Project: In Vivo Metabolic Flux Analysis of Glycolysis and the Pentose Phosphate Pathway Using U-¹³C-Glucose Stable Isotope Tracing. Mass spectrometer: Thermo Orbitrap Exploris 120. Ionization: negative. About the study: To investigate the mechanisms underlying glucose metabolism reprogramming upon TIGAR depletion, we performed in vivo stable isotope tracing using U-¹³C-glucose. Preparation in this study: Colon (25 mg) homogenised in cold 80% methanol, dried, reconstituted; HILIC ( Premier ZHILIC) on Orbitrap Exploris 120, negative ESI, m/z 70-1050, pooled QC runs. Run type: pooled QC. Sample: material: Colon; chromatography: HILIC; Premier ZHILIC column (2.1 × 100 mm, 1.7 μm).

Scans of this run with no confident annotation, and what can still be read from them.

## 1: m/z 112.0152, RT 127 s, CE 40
strong (>30%): 112.015 [C3H2N3O2- precursor] 68.002 [C2N2O-•] 68.996
Assignment: Ion C3H2N3O2-, likely [M-H]- of C3H3N3O2; structure open. (p = 0.83) The spectrum may be mixed.

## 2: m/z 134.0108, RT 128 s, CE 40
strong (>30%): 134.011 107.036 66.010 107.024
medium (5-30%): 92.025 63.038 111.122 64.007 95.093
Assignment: No confident formula. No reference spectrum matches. The spectrum may be mixed.

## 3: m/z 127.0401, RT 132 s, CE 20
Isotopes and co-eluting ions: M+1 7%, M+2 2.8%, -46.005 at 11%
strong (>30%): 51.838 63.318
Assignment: The ion is C6H7O3-. A better scan would help confirm this. Much of the strong signal is not assigned to this ion.

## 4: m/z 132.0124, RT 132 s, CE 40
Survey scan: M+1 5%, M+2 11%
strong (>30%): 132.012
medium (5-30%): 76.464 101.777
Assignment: Tentative composition C4H6NO2S-. Another ion of the same compound would help confirm this.

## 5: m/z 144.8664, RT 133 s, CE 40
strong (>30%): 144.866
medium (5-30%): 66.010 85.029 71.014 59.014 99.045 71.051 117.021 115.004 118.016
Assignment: No confident formula. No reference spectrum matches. The spectrum may be mixed.

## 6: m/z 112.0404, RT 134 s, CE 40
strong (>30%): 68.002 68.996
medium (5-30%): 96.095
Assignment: Tentative composition C5H6NO2-. The spectrum may be mixed.

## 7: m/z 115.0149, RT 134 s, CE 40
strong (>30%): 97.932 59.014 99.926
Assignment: Tentative composition C3H3N2O3-. The spectrum may be mixed.

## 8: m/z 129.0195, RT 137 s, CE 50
strong (>30%): 57.035 [C3H5O- loss of C2O3] 67.019 [C4H3O- loss of CH2O3] 104.484 120.616
Assignment: The ion is C5H5O4-. (p = 1.00) The spectrum may be mixed.

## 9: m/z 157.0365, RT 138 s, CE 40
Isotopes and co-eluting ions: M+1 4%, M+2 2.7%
strong (>30%): 97.004 [C3HN2O2- loss of CH4N2O] 114.031 [C3H4N3O2- loss of HNCO] 59.014 [C2H3O2- loss of C2H2N4O]
medium (5-30%): 157.038 [C4H5N4O3- precursor] 71.025 [C2H3N2O- loss of C2H2N2O2] 114.935 112.955 112.923 140.011
weak (<5%): 134.138
Assignment: [M-H]- of C4H6N4O3, probably Allantoin, NC(=O)NC1N=C(O)N=C1O. (p = 0.79).
Ranked candidates for C4H6N4O3 [M-H]-: Allantoin, NC(=O)NC1N=C(O)N=C1O 79%; (5-hydroxy-2-oxo-1H-imidazol-3-yl)urea, NC(=O)Nn1cc(O)[nH]c1=O 3%; not listed 18%

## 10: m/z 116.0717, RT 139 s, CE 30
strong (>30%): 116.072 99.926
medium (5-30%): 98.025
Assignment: Ion C5H10NO2-, likely [M-H]- of C5H11NO2; structure open. The spectrum may be mixed.

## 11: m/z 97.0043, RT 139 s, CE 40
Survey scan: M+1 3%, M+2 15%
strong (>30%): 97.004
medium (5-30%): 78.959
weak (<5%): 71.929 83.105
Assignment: Tentative composition C3HN2O2-. May be an in-source fragment.

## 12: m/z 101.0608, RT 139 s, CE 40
strong (>30%): 57.035 [C3H5O- loss of C2H4O] 59.014 [C2H3O2- loss of C3H6] 70.716 51.409 78.317
Assignment: Ion C5H9O2-, likely [M-H]- of C5H10O2; structure open. (p = 0.78) The spectrum may be mixed.
Ranked candidates for C5H10O2 [M-H]-: Propyl acetate, CCCOC(C)=O 4%; isovalerate, CC(C)CC(=O)O 4%; Isopropyl acetate, CC(=O)OC(C)C 4%; not listed 88%

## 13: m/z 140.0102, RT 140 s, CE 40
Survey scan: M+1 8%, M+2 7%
strong (>30%): 97.004 [C3HN2O2- loss of HNCO] 59.014
medium (5-30%): 66.603 51.756
Assignment: Ion C4H2N3O3-, likely [M-H]- of C4H3N3O3; structure open. (p = 0.92)

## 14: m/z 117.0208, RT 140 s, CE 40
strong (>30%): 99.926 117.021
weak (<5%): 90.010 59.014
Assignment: Reads as inorganic or metal-containing ion. A better scan would help confirm this. (p = 0.78) The spectrum may be mixed.

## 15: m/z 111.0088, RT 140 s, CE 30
strong (>30%): 83.014 [C4H3O2- loss of CO] 55.019 [C3H3O- loss of C2O2]
medium (5-30%): 99.219 81.825 62.651
Assignment: Ion C5H3O3-, likely [M-H]- of C5H4O3; structure open. (p = 0.98) The spectrum may be mixed.
Ranked candidates for C5H4O3 [M-H]-: 3-hydroxy-2H-pyran-2-one, O=c1occcc1O 13%; 2-hydroxyfuran-3-carbaldehyde, O=Cc1ccoc1O 6%; 5-hydroxyfuran-2-carbaldehyde, O=Cc1ccc(O)o1 6%; 3-hydroxyfuran-2-carbaldehyde, O=Cc1occc1O 4%; 5-hydroxycyclopent-3-ene-1,2-dione, O=C1C=CC(O)C1=O (in silico) 4%; not listed 67%

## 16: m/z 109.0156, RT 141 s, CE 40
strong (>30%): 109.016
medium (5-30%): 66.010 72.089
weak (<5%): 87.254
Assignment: Ion C3HN4O-, likely [M-H]- of C3H2N4O; structure open. A better scan would help confirm this. (p = 0.72)

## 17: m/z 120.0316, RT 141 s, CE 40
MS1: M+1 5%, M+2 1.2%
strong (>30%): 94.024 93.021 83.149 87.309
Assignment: Ion C4H2N5-, likely [M-H]- of C4H3N5; structure open. Much of the strong signal is not assigned to this ion.

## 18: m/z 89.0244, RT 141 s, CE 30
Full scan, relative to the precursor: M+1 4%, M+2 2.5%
strong (>30%): 89.024 [C3H5O3- precursor]
weak (<5%): 71.014 [C3H3O2- loss of H2O] 59.014 [C2H3O2- loss of CH2O] 74.702 62.551 60.757
Assignment: [M-H]- of C3H6O3; a weak lead is Glyceraldehyde, O=CC(O)CO or something close to it. (p = 0.53).
Ranked candidates for C3H6O3 [M-H]-: Lactic acid, CC(O)C(=O)O 30%; Glyceraldehyde, O=CC(O)CO 23%; not listed 47%

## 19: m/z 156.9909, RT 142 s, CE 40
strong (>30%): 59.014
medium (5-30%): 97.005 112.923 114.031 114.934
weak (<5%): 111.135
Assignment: Losses from the precursor: H3PO4 to 59.014. Low-mass fragments fit 59.014 C2H3O2-. No confident formula. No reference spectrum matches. The spectrum may be mixed.

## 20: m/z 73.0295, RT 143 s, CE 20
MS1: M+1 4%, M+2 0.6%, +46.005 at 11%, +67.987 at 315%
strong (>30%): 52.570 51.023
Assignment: The ion is C3H5O2-. May be an in-source fragment. Much of the strong signal is not assigned to this ion.

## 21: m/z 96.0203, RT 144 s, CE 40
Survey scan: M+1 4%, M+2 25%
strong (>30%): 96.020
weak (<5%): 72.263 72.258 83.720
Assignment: The ion is C3H2N3O-. Another ion of the same compound would help confirm this.

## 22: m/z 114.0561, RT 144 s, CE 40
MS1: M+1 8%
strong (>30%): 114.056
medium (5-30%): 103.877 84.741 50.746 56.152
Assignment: Tentative composition C5H8NO2-. May be an in-source fragment.

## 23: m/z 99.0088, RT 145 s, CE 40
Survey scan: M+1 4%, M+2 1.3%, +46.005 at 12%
strong (>30%): 71.014 [C3H3O2- loss of CO]
medium (5-30%): 99.009 [C4H3O3- precursor]
weak (<5%): 80.330 76.463 70.318 92.722
Assignment: The ion is C4H3O3-. A better scan would help confirm this. (p = 0.97)

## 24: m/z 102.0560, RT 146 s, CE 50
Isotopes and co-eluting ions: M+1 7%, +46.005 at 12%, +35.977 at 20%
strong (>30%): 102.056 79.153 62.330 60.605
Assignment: The ion is C4H8NO2-. A better scan would help confirm this. Much of the strong signal is not assigned to this ion.

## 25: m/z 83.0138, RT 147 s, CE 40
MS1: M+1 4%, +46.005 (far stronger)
strong (>30%): 83.014 [C4H3O2- precursor] 55.019 [C3H3O- loss of CO]
medium (5-30%): 66.702 63.692
Assignment: The ion is C4H3O2-. May be an in-source fragment. (p = 0.93)

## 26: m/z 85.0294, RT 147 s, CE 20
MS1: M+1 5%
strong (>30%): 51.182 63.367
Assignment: The ion is C4H5O2-. A better scan would help confirm this. Much of the strong signal is not assigned to this ion.

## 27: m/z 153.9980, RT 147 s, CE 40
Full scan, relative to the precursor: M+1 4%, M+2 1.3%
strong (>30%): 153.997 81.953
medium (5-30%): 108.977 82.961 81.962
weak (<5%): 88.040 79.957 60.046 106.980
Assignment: Reads as inorganic or metal-containing ion. (p = 0.80)

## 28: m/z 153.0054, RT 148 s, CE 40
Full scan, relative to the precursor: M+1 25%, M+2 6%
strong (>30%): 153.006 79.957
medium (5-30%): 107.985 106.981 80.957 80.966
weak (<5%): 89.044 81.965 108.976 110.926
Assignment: Ion C3H6NO4S-, likely [M-H]- of C3H7NO4S; structure open. The selected precursor is its M+1 isotope peak. (p = 0.92)

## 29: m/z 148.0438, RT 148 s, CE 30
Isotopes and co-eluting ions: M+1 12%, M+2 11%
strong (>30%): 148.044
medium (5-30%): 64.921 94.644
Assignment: The ion is C5H10NO2S-. A better scan would help confirm this.

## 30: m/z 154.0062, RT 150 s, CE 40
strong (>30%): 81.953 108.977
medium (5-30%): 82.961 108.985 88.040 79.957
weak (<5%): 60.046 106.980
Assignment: Reads as inorganic or metal-containing ion. (p = 0.80) The spectrum may be mixed.

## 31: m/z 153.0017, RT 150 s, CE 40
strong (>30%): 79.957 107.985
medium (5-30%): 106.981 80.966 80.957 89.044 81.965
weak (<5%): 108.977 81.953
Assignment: Reads as inorganic or metal-containing ion. (p = 0.80) The spectrum may be mixed.

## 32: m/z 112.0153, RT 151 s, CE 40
strong (>30%): 112.015 [C3H2N3O2- precursor] 68.002 [C2N2O-•]
medium (5-30%): 68.996 102.925
Assignment: Ion C3H2N3O2-, likely [M-H]- of C3H3N3O2; structure open. (p = 0.76) The spectrum may be mixed.
Ranked candidates for C3H3N3O2 [M-H]-: Nitroimidazole, O=[N+]([O-])c1ncc[nH]1 34%; not listed 66%

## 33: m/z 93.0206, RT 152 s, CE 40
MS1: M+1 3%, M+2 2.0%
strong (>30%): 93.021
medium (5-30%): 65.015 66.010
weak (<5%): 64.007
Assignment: Ion C3HN4-, likely [M-H]- of C3H2N4; structure open.

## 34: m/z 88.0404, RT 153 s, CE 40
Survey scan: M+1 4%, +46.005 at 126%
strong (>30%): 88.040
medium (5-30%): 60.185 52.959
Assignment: The ion is C3H6NO2-. A better scan would help confirm this.
